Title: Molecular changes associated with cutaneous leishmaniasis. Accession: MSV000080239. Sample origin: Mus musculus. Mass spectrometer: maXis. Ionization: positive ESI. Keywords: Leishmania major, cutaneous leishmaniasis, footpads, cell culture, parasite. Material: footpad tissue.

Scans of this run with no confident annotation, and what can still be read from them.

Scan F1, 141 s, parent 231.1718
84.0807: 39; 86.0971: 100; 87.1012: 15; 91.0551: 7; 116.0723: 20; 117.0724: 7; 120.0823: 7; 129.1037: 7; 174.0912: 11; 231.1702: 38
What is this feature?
Likely formula C11H22N2O3 ([M+H]+, ion C11H23N2O3+). Class: Carboxylic acids and derivatives. (p = 0.85).
Structure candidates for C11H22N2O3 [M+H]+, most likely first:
- H-Ile-Val-OH, CCC(C)C(N)C(=O)NC(C(=O)O)C(C)C 10%
- Leucylvaline, CC(C)CC(N)C(=O)NC(C(=O)O)C(C)C 6%
- none of these 84%
Peak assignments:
- 84.0807: C5H10N+ loss of C6H13NO3
- 86.0971: C5H12N+ loss of C6H11NO3
- 91.0551: C7H7+ loss of C4H16N2O3
- 116.0723: C5H10NO2+ loss of C6H13NO
- 120.0823: C8H10N+ loss of C3H13NO3
- 129.1037: C6H13N2O+ loss of C5H10O2
- 231.1702: C11H23N2O3+ precursor

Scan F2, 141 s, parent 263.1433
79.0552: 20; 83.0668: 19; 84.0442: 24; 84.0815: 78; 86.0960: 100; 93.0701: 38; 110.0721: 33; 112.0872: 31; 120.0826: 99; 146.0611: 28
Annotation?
Small ions: 86.0960 C5H12N+, 84.0815 C5H10N+, 79.0552 C6H7+. Commonly read as 86.0960 (leucine or isoleucine immonium), 84.0815 (lysine or pipecolate immonium), though other structures fit. Formula candidates: C11H23N2O3S+, score 0.17. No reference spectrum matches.

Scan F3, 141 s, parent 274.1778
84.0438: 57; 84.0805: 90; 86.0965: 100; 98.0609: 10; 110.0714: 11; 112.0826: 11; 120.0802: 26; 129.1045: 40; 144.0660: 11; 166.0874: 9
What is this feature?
Tentative composition C12H24N3O4+. Class: Carboxylic acids and derivatives. (p = 0.61).
Peak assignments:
- 84.0438: C4H6NO+ loss of C8H18N2O3
- 84.0805: C5H10N+ loss of C7H14N2O4
- 86.0965: C5H12N+ loss of C7H12N2O4
- 98.0609: C5H8NO+ loss of C7H16N2O3
- 110.0714: C5H8N3+ loss of C7H16O4
- 120.0802: C8H10N+ loss of C4H14N2O4
- 144.0660: C6H10NO3+ loss of C6H14N2O
- 166.0874: C9H12NO2+ loss of C3H12N2O2

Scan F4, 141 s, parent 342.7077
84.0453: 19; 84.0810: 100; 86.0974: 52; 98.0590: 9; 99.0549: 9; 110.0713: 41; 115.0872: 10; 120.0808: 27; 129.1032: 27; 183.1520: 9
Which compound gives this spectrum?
Small ions: 115.0872 C5H11N2O+, 86.0974 C5H12N+, 84.0810 C5H10N+, 84.0453 C4H6NO+. Commonly read as 86.0974 (leucine or isoleucine immonium), 84.0810 (lysine or pipecolate immonium), 84.0453 (glutamate or glutamine fragment), though other structures fit. No confident formula. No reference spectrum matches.

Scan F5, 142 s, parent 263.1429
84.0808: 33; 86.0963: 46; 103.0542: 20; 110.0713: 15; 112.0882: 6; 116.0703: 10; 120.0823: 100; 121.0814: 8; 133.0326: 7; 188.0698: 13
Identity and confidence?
Formula candidates: C11H23N2O3S+, score 0.57. The first would be C11H22N2O3S as [M+H]+. If C11H23N2O3S+: assigned ions: 133.0326 C5H9O2S+, 121.0814 C4H13N2S+, 120.0823 C8H10N+, 116.0703 C5H10NO2+, 103.0542 C8H7+, 86.0963 C5H12N+, 84.0808 C5H10N+. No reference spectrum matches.

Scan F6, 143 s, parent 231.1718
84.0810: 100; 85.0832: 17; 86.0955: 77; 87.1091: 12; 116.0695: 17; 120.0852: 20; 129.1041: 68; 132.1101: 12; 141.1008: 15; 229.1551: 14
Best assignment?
Likely formula C11H22N2O3 ([M+H]+, ion C11H23N2O3+). Class: Carboxylic acids and derivatives. This scan alone may not settle the call. (p = 0.80).
Structure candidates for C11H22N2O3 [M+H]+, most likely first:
- H-Ile-Val-OH, CCC(C)C(N)C(=O)NC(C(=O)O)C(C)C 9%
- Leucylvaline, CC(C)CC(N)C(=O)NC(C(=O)O)C(C)C 5%
- none of these 86%
Peak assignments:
- 84.0810: C5H10N+ loss of C6H13NO3
- 86.0955: C5H12N+ loss of C6H11NO3
- 116.0695: C5H10NO2+ loss of C6H13NO
- 129.1041: C6H13N2O+ loss of C5H10O2
- 141.1008: C7H13N2O+ loss of C4H10O2

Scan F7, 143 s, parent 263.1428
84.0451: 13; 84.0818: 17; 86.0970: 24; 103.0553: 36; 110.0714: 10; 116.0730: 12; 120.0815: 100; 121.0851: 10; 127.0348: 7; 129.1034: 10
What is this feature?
Small ions: 86.0970 C5H12N+, 84.0818 C5H10N+, 84.0451 C4H6NO+. Commonly read as 86.0970 (leucine or isoleucine immonium), 84.0818 (lysine or pipecolate immonium), though other structures fit. Formula candidates: C11H23N2O3S+, score 0.28. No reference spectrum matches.

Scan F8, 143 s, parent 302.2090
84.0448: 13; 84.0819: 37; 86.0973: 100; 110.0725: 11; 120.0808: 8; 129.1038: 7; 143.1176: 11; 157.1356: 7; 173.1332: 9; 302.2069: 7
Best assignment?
Small ions: 157.1356 C8H17N2O+, 86.0973 C5H12N+, 84.0819 C5H10N+. Commonly read as 86.0973 (leucine or isoleucine immonium), 84.0819 (lysine or pipecolate immonium), though other structures fit. Formula candidates: C19H28NO2+, score 0.17. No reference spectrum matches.

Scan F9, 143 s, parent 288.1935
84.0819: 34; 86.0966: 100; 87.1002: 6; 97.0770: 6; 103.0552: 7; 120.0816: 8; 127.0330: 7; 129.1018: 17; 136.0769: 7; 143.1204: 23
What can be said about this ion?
Tentative composition C13H26N3O4+. Class: Carboxylic acids and derivatives. (p = 0.70).
Structure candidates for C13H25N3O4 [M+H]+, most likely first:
- Leu-Gly-Val, CC(C)CC(N)C(=O)NCC(=O)NC(C(=O)O)C(C)C 19%
- Gly-Ile-Val, CCC(C)C(NC(=O)CN)C(=O)NC(C(=O)O)C(C)C 7%
- Gly-Leu-Val, CC(C)CC(NC(=O)CN)C(=O)NC(C(=O)O)C(C)C 6%
- none of these 68%
Peak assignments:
- 84.0819: C5H10N+
- 86.0966: C5H12N+
- 97.0770: C5H9N2+ loss of C8H17NO4
- 103.0552: C8H7+ loss of C5H19N3O4
- 120.0816: C8H10N+ loss of C5H16N2O4
- 129.1018: C6H13N2O+ loss of C7H13NO3
- 136.0769: C8H10NO+ loss of C5H16N2O3

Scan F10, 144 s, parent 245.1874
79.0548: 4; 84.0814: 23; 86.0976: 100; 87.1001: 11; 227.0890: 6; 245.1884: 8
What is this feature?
Likely formula C12H24N2O3 ([M+H]+, ion C12H25N2O3+). Class: Carboxylic acids and derivatives. This scan alone may not settle the call. (p = 0.76).
Peak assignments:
- 79.0548: C6H7+ loss of C6H18N2O3
- 84.0814: C5H10N+ loss of C7H15NO3
- 86.0976: C5H12N+ loss of C7H13NO3
- 245.1884: C12H25N2O3+ precursor

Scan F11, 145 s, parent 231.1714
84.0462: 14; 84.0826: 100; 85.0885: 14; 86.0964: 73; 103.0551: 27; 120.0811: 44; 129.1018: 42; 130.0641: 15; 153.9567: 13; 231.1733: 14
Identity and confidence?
Likely formula C11H22N2O3 ([M+H]+, ion C11H23N2O3+). Class: Carboxylic acids and derivatives. This scan alone may not settle the call. (p = 0.80).
Structure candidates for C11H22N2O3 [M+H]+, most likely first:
- H-Ile-Val-OH, CCC(C)C(N)C(=O)NC(C(=O)O)C(C)C 9%
- Leucylvaline, CC(C)CC(N)C(=O)NC(C(=O)O)C(C)C 5%
- none of these 86%
Peak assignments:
- 84.0462: C4H6NO+ loss of C7H17NO2
- 84.0826: C5H10N+ loss of C6H13NO3
- 86.0964: C5H12N+ loss of C6H11NO3
- 103.0551: C8H7+ loss of C3H16N2O3
- 120.0811: C8H10N+ loss of C3H13NO3
- 129.1018: C6H13N2O+ loss of C5H10O2
- 231.1733: C11H23N2O3+ precursor

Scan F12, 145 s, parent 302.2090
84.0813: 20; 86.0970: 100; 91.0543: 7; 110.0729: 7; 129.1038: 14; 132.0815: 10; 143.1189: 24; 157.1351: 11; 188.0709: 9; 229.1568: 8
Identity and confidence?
Small ions: 86.0970 C5H12N+, 84.0813 C5H10N+. Commonly read as 86.0970 (leucine or isoleucine immonium), 84.0813 (lysine or pipecolate immonium), though other structures fit. No confident formula. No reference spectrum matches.

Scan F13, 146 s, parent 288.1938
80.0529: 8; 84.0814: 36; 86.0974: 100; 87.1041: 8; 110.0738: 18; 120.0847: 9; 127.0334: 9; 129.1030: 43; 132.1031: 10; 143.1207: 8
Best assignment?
Small ions: 86.0974 C5H12N+, 84.0814 C5H10N+. Commonly read as 86.0974 (leucine or isoleucine immonium), 84.0814 (lysine or pipecolate immonium), though other structures fit. No confident formula. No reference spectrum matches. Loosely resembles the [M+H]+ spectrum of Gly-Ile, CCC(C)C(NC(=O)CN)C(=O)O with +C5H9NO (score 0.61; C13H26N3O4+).

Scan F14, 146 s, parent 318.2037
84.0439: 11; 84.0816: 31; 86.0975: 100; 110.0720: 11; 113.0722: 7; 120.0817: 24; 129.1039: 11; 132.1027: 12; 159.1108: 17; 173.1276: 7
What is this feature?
Small ions: 113.0722 C5H9N2O+, 86.0975 C5H12N+, 84.0816 C5H10N+. Commonly read as 84.0816 (lysine or pipecolate immonium), though other structures fit. Formula candidates: C14H28N3O5+, score 0.09. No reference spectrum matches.

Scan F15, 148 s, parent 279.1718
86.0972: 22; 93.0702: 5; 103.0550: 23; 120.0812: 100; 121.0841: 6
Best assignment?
Tentatively 2-[[(2S)-2-amino-3-phenylpropanoyl]amino]hexanoic acid, CCCCC(NC(=O)C(N)Cc1ccccc1)C(=O)O or a related isomer (C15H22N2O3, [M+H]+). Class: Carboxylic acids and derivatives. (p = 0.52).
Peak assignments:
- 86.0972: C5H12N+ loss of C10H11NO3
- 93.0702: C7H9+ loss of C8H14N2O3
- 103.0550: C8H7+ loss of C7H16N2O3
- 120.0812: C8H10N+ loss of C7H13NO3

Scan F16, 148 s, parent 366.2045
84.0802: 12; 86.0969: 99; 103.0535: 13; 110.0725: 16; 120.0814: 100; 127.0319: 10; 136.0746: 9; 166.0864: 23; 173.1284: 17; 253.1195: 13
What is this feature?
Likely formula C18H27N3O5 ([M+H]+, ion C18H28N3O5+). (p = 0.83).
Structure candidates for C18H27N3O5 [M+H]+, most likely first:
- Leu-Ser-Phe, CC(C)CC(N)C(=O)NC(CO)C(=O)NC(Cc1ccccc1)C(=O)O 21%
- Ser-Leu-Phe, CC(C)CC(NC(=O)C(N)CO)C(=O)NC(Cc1ccccc1)C(=O)O 14%
- Ser-Ile-Phe, CCC(C)C(NC(=O)C(N)CO)C(=O)NC(Cc1ccccc1)C(=O)O 4%
- Leu-Phe-Ser, CC(C)CC(N)C(=O)NC(Cc1ccccc1)C(=O)NC(CO)C(=O)O 3%
- none of these 58%
Peak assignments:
- 84.0802: C5H10N+
- 86.0969: C5H12N+
- 103.0535: C8H7+
- 110.0725: C5H8N3+
- 120.0814: C8H10N+
- 136.0746: C8H10NO+
- 166.0864: C9H12NO2+
- 173.1284: C8H17N2O2+ loss of C10H11NO3
- 253.1195: C12H17N2O4+ loss of C6H11NO

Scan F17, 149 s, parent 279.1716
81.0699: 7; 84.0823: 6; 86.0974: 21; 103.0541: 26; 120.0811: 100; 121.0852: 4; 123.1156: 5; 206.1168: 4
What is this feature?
Tentatively 2-[[(2S)-2-amino-3-phenylpropanoyl]amino]hexanoic acid, CCCCC(NC(=O)C(N)Cc1ccccc1)C(=O)O or a related isomer (C15H22N2O3, [M+H]+). Class: Carboxylic acids and derivatives. (p = 0.52).
Peak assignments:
- 81.0699: C6H9+ loss of C9H14N2O3
- 84.0823: C5H10N+ loss of C10H13NO3
- 86.0974: C5H12N+ loss of C10H11NO3
- 103.0541: C8H7+ loss of C7H16N2O3
- 120.0811: C8H10N+ loss of C7H13NO3
- 123.1156: C9H15+ loss of C6H8N2O3
- 206.1168: C12H16NO2+ loss of C3H7NO

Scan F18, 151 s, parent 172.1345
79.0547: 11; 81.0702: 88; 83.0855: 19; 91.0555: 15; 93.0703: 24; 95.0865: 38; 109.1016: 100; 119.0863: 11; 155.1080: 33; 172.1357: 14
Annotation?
The ion is C9H18NO2+. This scan alone may not settle the call. (p = 0.98).
Peak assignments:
- 79.0547: C6H7+ loss of C3H11NO2
- 81.0702: C6H9+ loss of C3H9NO2
- 83.0855: C6H11+ loss of C3H7NO2
- 91.0555: C7H7+ loss of C2H11NO2
- 93.0703: C7H9+ loss of C2H9NO2
- 95.0865: C7H11+ loss of C2H7NO2
- 109.1016: C8H13+ loss of CH5NO2
- 119.0863: C9H11+ loss of 2 H2O + NH3
- 155.1080: C9H15O2+ loss of NH3

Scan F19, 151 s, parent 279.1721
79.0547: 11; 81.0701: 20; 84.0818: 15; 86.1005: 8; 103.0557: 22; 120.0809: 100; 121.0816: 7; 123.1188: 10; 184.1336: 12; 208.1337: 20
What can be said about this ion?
Likely formula C15H22N2O3 ([M+H]+, ion C15H23N2O3+). Class: Carboxylic acids and derivatives. (p = 0.88).
Structure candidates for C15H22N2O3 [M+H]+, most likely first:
- H-Phe-Leu-OH, CC(C)CC(NC(=O)C(N)Cc1ccccc1)C(=O)O 10%
- Phenylalanylisoleucine, CCC(C)C(NC(=O)C(N)Cc1ccccc1)C(=O)O 3%
- none of these 87%
Peak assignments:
- 79.0547: C6H7+
- 81.0701: C6H9+ loss of C9H14N2O3
- 84.0818: C5H10N+ loss of C10H13NO3
- 103.0557: C8H7+ loss of C7H16N2O3
- 120.0809: C8H10N+ loss of C7H13NO3
- 123.1188: C9H15+ loss of C6H8N2O3
- 184.1336: C10H18NO2+ loss of C5H5NO
- 208.1337: C12H18NO2+ loss of C3H5NO

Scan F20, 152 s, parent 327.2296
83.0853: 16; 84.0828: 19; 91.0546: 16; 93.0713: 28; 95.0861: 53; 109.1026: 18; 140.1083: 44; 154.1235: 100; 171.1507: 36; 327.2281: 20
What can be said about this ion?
Tentative composition C17H31N2O4+. (p = 0.77).
Peak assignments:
- 83.0853: C6H11+
- 84.0828: C5H10N+
- 91.0546: C7H7+
- 93.0713: C7H9+
- 95.0861: C7H11+
- 109.1026: C8H13+
- 140.1083: C8H14NO+ loss of C9H17NO3
- 154.1235: C9H16NO+ loss of C8H15NO3
- 171.1507: C9H19N2O+ loss of C8H12O3
- 327.2281: C17H31N2O4+ precursor

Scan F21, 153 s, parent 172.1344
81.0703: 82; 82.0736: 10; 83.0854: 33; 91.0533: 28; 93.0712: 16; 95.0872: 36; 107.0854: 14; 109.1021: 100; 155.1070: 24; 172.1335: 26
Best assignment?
The ion is C9H18NO2+. This scan alone may not settle the call. (p = 0.98).
Peak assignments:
- 81.0703: C6H9+ loss of C3H9NO2
- 83.0854: C6H11+ loss of C3H7NO2
- 91.0533: C7H7+ loss of C2H11NO2
- 93.0712: C7H9+ loss of C2H9NO2
- 95.0872: C7H11+ loss of C2H7NO2
- 107.0854: C8H11+ loss of CH7NO2
- 109.1021: C8H13+ loss of CH5NO2
- 155.1070: C9H15O2+ loss of NH3
- 172.1335: C9H18NO2+ precursor

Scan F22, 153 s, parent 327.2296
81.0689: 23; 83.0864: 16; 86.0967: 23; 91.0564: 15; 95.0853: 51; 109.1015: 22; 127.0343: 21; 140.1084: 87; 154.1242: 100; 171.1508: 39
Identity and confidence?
Tentative composition C17H31N2O4+. (p = 0.77).
Peak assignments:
- 81.0689: C6H9+
- 83.0864: C6H11+
- 86.0967: C5H12N+
- 95.0853: C7H11+
- 109.1015: C8H13+
- 140.1084: C8H14NO+ loss of C9H17NO3
- 154.1242: C9H16NO+ loss of C8H15NO3
- 171.1508: C9H19N2O+ loss of C8H12O3

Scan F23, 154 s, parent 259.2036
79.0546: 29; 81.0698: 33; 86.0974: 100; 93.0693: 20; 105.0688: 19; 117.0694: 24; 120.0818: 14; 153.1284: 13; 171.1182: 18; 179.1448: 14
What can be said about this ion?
Small ions: 86.0974 C5H12N+. Commonly read as 86.0974 (leucine or isoleucine immonium), though other structures fit. Formula candidates: C13H27N2O3+, score 0.11. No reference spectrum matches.

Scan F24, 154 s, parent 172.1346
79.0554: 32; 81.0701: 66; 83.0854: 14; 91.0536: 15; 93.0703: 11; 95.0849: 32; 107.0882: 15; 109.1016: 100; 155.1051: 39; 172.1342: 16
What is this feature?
Likely formula C9H14O2 ([M+NH4]+, ion C9H18NO2+). This scan alone may not settle the call. (p = 0.89).
Peak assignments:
- 79.0554: C6H7+ loss of C3H11NO2
- 81.0701: C6H9+ loss of C3H9NO2
- 83.0854: C6H11+ loss of C3H7NO2
- 91.0536: C7H7+ loss of C2H11NO2
- 93.0703: C7H9+ loss of C2H9NO2
- 95.0849: C7H11+ loss of C2H7NO2
- 109.1016: C8H13+ loss of CH5NO2
- 155.1051: C9H15O2+ loss of NH3
- 172.1342: C9H18NO2+ precursor

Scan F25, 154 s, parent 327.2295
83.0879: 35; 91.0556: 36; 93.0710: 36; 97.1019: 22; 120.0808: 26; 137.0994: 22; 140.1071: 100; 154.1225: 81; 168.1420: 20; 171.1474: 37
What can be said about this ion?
Tentative composition C17H31N2O4+. This scan alone may not settle the call. (p = 0.76).
Peak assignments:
- 91.0556: C7H7+
- 93.0710: C7H9+
- 97.1019: C7H13+
- 120.0808: C8H10N+
- 140.1071: C8H14NO+ loss of C9H17NO3
- 154.1225: C9H16NO+ loss of C8H15NO3

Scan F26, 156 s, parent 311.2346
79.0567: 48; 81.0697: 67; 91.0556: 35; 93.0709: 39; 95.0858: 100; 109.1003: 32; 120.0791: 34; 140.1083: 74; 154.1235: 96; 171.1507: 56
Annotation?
Small ions: 93.0709 C7H9+. Formula candidates: C17H31N2O3+, score 0.14. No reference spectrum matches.

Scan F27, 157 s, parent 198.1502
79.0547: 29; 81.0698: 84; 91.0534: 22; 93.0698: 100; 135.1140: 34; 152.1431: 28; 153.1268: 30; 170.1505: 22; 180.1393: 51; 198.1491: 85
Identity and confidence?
The ion is C11H20NO2+. This scan alone may not settle the call. (p = 0.97).
Peak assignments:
- 79.0547: C6H7+ loss of C5H13NO2
- 81.0698: C6H9+ loss of C5H11NO2
- 91.0534: C7H7+ loss of C4H13NO2
- 93.0698: C7H9+ loss of C4H11NO2
- 152.1431: C10H18N+ loss of CH2O2
- 153.1268: C10H17O+ loss of CH3NO
- 180.1393: C11H18NO+ loss of H2O
- 198.1491: C11H20NO2+ precursor

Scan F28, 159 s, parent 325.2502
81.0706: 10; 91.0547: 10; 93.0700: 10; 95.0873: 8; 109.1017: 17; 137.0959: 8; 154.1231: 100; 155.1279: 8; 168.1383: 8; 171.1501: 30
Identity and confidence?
Likely formula C18H32N2O3 ([M+H]+, ion C18H33N2O3+). (p = 0.82).
Peak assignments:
- 81.0706: C6H9+
- 91.0547: C7H7+
- 93.0700: C7H9+
- 95.0873: C7H11+
- 109.1017: C8H13+
- 137.0959: C9H13O+ loss of C9H20N2O2
- 154.1231: C9H16NO+ loss of C9H17NO2
- 168.1383: C10H18NO+ loss of C8H15NO2
- 171.1501: C9H19N2O+ loss of C9H14O2

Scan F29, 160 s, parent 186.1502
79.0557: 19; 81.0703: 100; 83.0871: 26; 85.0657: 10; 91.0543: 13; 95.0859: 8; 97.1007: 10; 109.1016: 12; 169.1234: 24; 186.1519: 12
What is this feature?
Tentative composition C10H20NO2+. This scan alone may not settle the call. (p = 0.86).
Structure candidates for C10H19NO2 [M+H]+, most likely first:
- Atagabalin, CC1CC(CN)(CC(=O)O)CC1C 21%
- none of these 79%
Peak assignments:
- 79.0557: C6H7+ loss of C4H13NO2
- 81.0703: C6H9+ loss of C4H11NO2
- 83.0871: C6H11+ loss of C4H9NO2
- 85.0657: C5H9O+ loss of C5H11NO
- 91.0543: C7H7+ loss of C3H13NO2
- 95.0859: C7H11+ loss of C3H9NO2
- 97.1007: C7H13+ loss of C3H7NO2
- 109.1016: C8H13+ loss of C2H7NO2
- 169.1234: C10H17O2+ loss of NH3

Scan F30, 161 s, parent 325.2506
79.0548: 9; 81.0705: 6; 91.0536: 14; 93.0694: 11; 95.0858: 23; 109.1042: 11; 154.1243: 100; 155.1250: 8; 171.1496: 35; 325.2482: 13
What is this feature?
Tentative composition C18H33N2O3+. (p = 0.75).
Peak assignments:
- 79.0548: C6H7+
- 81.0705: C6H9+
- 91.0536: C7H7+
- 93.0694: C7H9+
- 95.0858: C7H11+
- 154.1243: C9H16NO+ loss of C9H17NO2
- 171.1496: C9H19N2O+ loss of C9H14O2
- 325.2482: C18H33N2O3+ precursor

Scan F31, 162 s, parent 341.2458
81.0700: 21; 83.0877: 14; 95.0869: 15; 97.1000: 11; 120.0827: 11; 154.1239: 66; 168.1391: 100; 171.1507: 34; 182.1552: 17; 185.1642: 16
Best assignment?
Likely formula C18H32N2O4 ([M+H]+, ion C18H33N2O4+). (p = 0.83).
Peak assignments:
- 81.0700: C6H9+
- 95.0869: C7H11+
- 97.1000: C7H13+
- 120.0827: C8H10N+
- 154.1239: C9H16NO+ loss of C9H17NO3
- 168.1391: C10H18NO+ loss of C8H15NO3
- 171.1507: C9H19N2O+ loss of C9H14O3
- 182.1552: C11H20NO+ loss of C7H13NO3
- 185.1642: C10H21N2O+ loss of C8H12O3

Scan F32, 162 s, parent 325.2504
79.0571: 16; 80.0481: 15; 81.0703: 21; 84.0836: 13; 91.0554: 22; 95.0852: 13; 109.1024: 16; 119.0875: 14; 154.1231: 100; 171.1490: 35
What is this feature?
Tentative composition C18H33N2O3+. This scan alone may not settle the call. (p = 0.72).
Peak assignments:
- 80.0481: C5H6N+
- 81.0703: C6H9+
- 91.0554: C7H7+
- 95.0852: C7H11+
- 109.1024: C8H13+
- 119.0875: C9H11+
- 154.1231: C9H16NO+ loss of C9H17NO2
- 171.1490: C9H19N2O+ loss of C9H14O2

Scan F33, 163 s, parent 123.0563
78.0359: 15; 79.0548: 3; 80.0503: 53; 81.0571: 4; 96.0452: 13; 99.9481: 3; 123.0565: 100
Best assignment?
[M+H]+ of C6H6N2O, probably Nicotinamide, NC(=O)c1cccnc1. Class: Pyridines and derivatives. (p = 0.89).
Structure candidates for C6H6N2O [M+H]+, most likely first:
- Nicotinamide, NC(=O)c1cccnc1 89%
- none of these 11%
Peak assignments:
- 80.0503: C5H6N+ loss of HNCO
- 96.0452: C5H6NO+ loss of HCN
- 123.0565: C6H7N2O+ precursor

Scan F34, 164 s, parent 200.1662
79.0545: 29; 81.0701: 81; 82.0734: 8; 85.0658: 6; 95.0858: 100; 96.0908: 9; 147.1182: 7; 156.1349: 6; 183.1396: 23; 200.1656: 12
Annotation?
Tentative composition C11H22NO2+. (p = 0.82).
Peak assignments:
- 79.0545: C6H7+ loss of C5H15NO2
- 81.0701: C6H9+ loss of C5H13NO2
- 85.0658: C5H9O+ loss of C6H13NO
- 95.0858: C7H11+ loss of C4H11NO2
- 147.1182: C11H15+ loss of 2 H2O + NH3
- 183.1396: C11H19O2+ loss of NH3
- 200.1656: C11H22NO2+ precursor
